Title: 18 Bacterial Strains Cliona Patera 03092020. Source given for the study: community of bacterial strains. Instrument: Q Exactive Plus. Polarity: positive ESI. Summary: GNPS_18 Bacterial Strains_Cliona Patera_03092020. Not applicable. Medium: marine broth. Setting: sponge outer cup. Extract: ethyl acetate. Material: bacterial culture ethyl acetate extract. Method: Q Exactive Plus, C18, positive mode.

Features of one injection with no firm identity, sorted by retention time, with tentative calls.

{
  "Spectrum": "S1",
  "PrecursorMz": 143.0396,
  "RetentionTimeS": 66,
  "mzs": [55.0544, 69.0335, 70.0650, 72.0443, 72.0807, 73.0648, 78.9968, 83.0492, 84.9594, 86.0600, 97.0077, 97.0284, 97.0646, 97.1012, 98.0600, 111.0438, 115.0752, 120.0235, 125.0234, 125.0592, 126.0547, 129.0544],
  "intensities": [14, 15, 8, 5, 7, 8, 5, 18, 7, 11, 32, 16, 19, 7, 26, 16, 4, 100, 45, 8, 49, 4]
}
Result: Fragments with one fitting formula: 83.0492 C5H7O+, 72.0443 C3H6NO+, 70.0650 C4H8N+, 69.0335 C4H5O+.

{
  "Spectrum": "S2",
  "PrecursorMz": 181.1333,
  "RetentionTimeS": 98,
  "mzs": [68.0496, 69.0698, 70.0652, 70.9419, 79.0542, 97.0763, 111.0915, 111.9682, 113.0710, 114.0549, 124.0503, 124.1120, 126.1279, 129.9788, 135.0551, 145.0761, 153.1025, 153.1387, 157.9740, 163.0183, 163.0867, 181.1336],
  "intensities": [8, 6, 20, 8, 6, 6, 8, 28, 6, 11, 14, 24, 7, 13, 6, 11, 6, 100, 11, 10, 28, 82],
  "ion": ["C4H6N+", "C5H9+", "C4H8N+", "", "C6H7+", "C5H9N2+", "C6H11N2+", "", "C5H9N2O+", "", "", "C8H14N+", "C8H16N+", "", "", "", "C8H13N2O+", "C9H17N2+", "", "", "", "C10H17N2O+ precursor"]
}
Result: Tentative composition C10H17N2O+. (p = 0.59)

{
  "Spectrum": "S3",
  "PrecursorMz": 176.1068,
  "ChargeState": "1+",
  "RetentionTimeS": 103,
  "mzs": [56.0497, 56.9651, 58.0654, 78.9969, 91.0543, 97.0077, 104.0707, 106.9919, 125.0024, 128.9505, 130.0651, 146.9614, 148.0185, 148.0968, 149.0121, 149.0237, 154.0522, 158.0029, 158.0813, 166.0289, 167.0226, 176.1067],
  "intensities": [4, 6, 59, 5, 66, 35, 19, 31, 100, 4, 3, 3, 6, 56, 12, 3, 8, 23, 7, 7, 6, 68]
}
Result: Tentative composition C11H14NO+. Some main peaks are unassigned, so the spectrum may be mixed.

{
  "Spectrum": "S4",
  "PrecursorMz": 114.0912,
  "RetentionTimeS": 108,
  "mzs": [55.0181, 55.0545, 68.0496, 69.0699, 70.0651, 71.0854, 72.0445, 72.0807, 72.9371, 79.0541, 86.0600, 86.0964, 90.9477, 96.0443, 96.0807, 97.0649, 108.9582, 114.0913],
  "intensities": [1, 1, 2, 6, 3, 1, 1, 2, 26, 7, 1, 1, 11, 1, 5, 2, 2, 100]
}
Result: The ion is C6H12NO+. May be an in-source fragment.

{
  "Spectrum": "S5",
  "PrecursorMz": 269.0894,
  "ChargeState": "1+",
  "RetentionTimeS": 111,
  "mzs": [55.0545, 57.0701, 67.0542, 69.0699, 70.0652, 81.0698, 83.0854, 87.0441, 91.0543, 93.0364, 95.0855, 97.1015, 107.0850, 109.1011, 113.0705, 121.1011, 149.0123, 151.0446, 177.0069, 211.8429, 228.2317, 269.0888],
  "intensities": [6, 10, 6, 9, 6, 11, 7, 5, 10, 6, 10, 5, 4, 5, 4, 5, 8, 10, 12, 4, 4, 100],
  "ion": ["C4H7+", "C4H9+", "C5H7+", "C5H9+", "C4H8N+", "C6H9+", "C6H11+", "C4H7O2+", "C7H7+", "", "C7H11+", "", "C8H11+", "", "C5H9N2O+", "", "", "", "", "", "", "C13H14N2NaO3+ precursor"]
}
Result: The ion is C13H14N2NaO3+. Likely class: Carboxylic acids and derivatives. Another ion of the same compound would help confirm this. (p = 0.97)

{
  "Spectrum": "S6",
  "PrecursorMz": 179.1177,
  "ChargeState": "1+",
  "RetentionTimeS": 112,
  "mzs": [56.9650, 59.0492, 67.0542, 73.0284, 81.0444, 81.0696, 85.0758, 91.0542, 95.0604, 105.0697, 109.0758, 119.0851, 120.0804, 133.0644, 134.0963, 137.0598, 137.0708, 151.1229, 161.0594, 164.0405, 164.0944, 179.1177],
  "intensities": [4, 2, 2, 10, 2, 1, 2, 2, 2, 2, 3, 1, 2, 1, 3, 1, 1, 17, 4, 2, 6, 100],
  "ion": ["", "C3H7O+", "C5H7+", "", "C4H5N2+", "C6H9+", "C4H9N2+", "C7H7+", "C5H7N2+", "C8H9+", "C6H9N2+", "C9H11+", "C8H10N+", "C9H9O+", "C9H12N+", "", "C7H9N2O+", "C9H15N2+", "", "", "C9H12N2O+•", "C10H15N2O+ precursor"]
}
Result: Tentative composition C10H15N2O+. (p = 0.70)

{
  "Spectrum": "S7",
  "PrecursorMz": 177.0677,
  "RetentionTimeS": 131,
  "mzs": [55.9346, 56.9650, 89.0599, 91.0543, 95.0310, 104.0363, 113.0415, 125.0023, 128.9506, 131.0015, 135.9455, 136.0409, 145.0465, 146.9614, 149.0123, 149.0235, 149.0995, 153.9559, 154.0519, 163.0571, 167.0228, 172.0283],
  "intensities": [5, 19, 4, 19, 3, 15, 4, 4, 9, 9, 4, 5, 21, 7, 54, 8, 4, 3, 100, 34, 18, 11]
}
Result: Probably not a sample metabolite as such: calcium adduct ion, CaC6H14N2Na+. (p = 0.50)

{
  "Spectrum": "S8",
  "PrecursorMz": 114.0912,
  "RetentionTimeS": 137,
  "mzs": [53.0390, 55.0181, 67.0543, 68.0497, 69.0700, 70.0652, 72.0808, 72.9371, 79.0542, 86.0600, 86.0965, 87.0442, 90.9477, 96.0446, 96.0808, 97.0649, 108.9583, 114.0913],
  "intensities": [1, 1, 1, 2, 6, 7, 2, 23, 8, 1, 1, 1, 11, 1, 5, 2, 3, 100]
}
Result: Tentative composition C6H12NO+. May be an in-source fragment.

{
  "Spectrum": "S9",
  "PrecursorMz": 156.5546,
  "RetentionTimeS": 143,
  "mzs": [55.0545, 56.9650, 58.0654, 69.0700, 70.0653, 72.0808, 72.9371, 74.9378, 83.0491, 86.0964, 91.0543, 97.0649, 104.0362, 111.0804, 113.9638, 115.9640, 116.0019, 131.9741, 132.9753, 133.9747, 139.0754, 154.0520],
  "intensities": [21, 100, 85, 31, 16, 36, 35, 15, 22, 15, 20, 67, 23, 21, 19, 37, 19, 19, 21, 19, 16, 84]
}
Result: Not annotated.

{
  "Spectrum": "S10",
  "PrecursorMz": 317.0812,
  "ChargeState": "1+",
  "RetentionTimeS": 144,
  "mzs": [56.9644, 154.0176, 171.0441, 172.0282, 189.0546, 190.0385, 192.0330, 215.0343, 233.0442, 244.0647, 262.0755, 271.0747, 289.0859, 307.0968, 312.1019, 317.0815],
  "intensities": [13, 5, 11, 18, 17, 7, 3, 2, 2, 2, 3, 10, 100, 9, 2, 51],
  "ion": ["", "", "C11H7O2+", "", "", "", "", "", "", "", "", "C19H11O2+", "C19H13O3+", "", "", "C20H13O4+ precursor"]
}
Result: Tentative composition C20H13O4+. (p = 0.53)

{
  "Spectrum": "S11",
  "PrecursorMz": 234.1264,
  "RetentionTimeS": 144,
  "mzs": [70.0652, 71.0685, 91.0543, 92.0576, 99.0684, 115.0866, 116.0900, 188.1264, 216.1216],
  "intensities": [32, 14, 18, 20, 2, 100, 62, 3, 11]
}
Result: Fragments with one fitting formula: 115.0866 C5H11N2O+, 91.0543 C7H7+, 70.0652 C4H8N+. Often a marker: 91.0543 (benzyl or tropylium), 70.0652 (proline immonium); isomers are possible.

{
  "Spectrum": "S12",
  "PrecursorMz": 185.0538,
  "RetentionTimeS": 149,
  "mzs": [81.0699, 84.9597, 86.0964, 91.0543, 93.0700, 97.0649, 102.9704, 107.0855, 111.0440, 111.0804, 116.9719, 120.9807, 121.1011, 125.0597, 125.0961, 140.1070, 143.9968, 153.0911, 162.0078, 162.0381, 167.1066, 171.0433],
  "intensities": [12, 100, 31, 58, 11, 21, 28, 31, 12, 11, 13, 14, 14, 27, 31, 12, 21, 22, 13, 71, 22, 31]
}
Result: No confident match or formula.

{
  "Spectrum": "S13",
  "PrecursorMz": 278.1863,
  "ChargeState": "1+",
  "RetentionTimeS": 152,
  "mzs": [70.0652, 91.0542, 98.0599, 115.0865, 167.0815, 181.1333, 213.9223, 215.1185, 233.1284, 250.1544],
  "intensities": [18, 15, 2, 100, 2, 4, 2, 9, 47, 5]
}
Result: Precursor loses C2H7N to 233.1284. Ranked ion formulas (unconfirmed): C15H24N3O2+ (90% of fragment height). Assuming C15H24N3O2+: assigned ions: 250.1544 C13H20N3O2+, 233.1284 C13H17N2O2+, 215.1185 C13H15N2O+, 115.0865 C5H11N2O+, 91.0542 C7H7+, 70.0652 C4H8N+.

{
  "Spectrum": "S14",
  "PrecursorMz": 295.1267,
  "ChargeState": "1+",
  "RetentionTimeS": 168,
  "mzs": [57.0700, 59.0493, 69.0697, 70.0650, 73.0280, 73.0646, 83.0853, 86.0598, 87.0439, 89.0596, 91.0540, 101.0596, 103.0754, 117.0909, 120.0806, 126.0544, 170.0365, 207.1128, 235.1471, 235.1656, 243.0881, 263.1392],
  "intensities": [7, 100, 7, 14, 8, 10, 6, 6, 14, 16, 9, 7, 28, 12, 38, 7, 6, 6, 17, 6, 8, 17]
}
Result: Fragments with one fitting formula: 120.0806 C8H10N+, 103.0754 C5H11O2+, 91.0540 C7H7+, 89.0596 C4H9O2+, 87.0439 C4H7O2+, 86.0598 C4H8NO+, 83.0853 C6H11+, 73.0280 C3H5O2+, 70.0650 C4H8N+, 69.0697 C5H9+, 59.0493 C3H7O+, 57.0700 C4H9+. Often a marker: 120.0806 (phenylalanine immonium), 89.0596 (polyethylene glycol unit); isomers are possible.

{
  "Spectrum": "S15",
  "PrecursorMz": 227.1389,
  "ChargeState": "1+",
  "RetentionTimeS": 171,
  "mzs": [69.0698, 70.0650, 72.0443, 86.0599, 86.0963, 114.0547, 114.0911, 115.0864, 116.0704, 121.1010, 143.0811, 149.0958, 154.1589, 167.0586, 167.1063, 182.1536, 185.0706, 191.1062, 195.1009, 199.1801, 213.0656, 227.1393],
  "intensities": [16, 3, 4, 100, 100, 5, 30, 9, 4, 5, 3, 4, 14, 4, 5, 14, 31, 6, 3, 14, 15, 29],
  "ion": ["C5H9+", "", "C3H6NO+", "C4H8NO+", "C5H12N+", "C5H8NO2+", "C6H12NO+", "C5H11N2O+", "C5H10NO2+", "", "", "C10H13O+", "", "", "C10H15O2+", "", "", "", "", "", "", "C11H19N2O3+ precursor"]
}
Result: Likely cyclo(L-Leu-L-4-Hyp), CC(C)CC1NC(=O)C2CC(O)CN2C1=O or a close isomer (C11H18N2O3, [M+H]+). Likely class: Carboxylic acids and derivatives. (p = 0.73).
Candidates for C11H18N2O3 [M+H]+, with the chance of each: cyclo(L-Leu-L-4-Hyp), CC(C)CC1NC(=O)C2CC(O)CN2C1=O (0.16) | CCC(C)C1NC(=O)C2CC(O)CN2C1=O (0.06) | CCC(C)C1NC(=O)C2C(O)CCN2C1=O (0.03) | something else (0.75)
